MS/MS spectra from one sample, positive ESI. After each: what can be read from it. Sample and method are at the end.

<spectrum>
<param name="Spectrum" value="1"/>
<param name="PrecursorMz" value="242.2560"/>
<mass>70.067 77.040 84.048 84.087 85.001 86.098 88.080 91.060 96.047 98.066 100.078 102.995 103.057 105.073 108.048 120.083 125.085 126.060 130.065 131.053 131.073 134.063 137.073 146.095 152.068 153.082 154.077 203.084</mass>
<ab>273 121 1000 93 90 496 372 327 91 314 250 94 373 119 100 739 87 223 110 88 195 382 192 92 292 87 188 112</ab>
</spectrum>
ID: No formula scored well. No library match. RT 1.0 min.

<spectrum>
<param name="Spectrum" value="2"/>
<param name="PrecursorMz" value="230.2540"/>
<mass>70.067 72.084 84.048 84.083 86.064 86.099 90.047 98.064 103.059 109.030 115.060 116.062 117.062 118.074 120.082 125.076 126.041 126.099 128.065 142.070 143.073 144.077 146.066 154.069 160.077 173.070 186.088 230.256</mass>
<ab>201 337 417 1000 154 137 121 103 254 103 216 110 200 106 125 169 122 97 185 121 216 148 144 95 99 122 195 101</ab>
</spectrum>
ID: No formula scored well. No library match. RT 1.0 min.

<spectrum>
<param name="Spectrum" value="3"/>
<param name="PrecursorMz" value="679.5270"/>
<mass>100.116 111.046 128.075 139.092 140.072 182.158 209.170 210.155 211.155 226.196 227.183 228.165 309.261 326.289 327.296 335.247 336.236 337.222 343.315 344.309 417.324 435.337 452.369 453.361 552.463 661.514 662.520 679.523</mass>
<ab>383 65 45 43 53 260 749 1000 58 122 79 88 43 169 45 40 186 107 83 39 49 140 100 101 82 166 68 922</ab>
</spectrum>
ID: Precursor loses H2O to 661.514. By mass alone: 140.072 C7H10NO2+. No formula scored well. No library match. RT 1.1 min.

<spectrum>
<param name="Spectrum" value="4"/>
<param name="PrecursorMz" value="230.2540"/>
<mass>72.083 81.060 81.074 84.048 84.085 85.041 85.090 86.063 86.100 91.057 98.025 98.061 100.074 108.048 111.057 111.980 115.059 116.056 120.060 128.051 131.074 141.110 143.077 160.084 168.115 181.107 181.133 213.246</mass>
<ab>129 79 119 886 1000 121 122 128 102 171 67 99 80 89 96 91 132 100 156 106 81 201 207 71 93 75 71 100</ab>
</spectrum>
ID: No formula scored well. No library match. RT 1.0 min.

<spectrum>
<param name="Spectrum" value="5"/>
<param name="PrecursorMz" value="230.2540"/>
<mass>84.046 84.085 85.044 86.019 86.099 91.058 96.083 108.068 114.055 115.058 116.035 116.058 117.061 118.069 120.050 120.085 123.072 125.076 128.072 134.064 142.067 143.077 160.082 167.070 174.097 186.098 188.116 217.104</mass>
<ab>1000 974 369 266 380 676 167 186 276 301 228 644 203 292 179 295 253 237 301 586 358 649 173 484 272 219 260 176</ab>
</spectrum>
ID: No formula scored well. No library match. RT 1.1 min.

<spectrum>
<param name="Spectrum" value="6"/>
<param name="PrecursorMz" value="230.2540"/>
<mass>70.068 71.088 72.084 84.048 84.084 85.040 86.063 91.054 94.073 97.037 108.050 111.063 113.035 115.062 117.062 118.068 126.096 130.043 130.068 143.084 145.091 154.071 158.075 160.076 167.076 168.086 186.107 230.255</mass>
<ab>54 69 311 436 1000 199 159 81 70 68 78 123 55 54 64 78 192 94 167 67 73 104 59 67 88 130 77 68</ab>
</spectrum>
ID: No formula scored well. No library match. RT 0.9 min.

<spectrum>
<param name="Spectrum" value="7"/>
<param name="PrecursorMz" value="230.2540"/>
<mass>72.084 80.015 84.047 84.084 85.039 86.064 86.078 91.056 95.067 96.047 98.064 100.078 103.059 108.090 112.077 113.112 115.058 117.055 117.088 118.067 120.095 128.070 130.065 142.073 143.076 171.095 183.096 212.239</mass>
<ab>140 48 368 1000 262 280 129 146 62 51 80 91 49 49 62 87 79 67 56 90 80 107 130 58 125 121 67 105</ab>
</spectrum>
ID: No formula scored well. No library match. RT 1.0 min.

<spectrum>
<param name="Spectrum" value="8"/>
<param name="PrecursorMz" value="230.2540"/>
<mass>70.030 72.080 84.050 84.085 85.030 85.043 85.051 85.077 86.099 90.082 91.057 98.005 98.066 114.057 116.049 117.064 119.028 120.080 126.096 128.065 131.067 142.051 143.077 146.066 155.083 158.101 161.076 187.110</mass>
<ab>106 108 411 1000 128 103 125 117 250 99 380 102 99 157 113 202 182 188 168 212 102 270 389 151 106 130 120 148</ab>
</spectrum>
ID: No formula scored well. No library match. RT 1.0 min.

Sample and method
Species: Bacillus velezensis and Rhizoctonia solani
Instrument: Xevo G2 Q-Tof
Preparation in this study: Extracts from agar cultures analysed by LC-MS on a Xevo G2 Q-Tof, centroid data; three injections per sample.
Study design: Bacillus velezensis was grown alone and in co-culture with the pathogens Burkholderia glumae, Gaeumannomyces graminis and Rhizoctonia solani on LB or PDA. Extracts from monocultures, co-culture zones and interaction zones were compared with medium blanks to study metabolites produced during antagonism.
Treatment: co-culture with R. solani
Setting: interaction zone
Project: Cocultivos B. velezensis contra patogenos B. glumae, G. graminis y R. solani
